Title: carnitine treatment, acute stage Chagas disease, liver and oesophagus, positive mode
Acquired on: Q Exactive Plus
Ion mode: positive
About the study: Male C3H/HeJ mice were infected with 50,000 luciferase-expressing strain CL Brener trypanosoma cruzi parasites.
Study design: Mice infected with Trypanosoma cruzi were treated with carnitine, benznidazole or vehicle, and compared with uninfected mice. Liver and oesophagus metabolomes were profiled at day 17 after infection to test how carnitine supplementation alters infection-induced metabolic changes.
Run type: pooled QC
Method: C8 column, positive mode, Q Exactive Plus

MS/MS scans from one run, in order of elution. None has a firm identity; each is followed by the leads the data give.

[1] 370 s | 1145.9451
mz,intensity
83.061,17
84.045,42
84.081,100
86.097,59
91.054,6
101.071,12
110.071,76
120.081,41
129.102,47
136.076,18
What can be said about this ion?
By mass alone: 136.076 C8H10NO+, 129.102 C6H13N2O+, 120.081 C8H10N+, 110.071 C5H8N3+, 101.071 C4H9N2O+, 91.054 C7H7+, 86.097 C5H12N+, 84.081 C5H10N+, 84.045 C4H6NO+, 83.061 C4H7N2+. Often a marker: 136.076 (tyrosine immonium), 120.081 (phenylalanine immonium), 110.071 (histidine immonium); isomers are possible.

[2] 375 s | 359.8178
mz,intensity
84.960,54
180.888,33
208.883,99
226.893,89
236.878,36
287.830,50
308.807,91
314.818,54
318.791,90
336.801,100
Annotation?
Reads as inorganic or metal-containing ion.

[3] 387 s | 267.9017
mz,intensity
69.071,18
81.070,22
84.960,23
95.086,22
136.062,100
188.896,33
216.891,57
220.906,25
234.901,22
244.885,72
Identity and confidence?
Unknown.
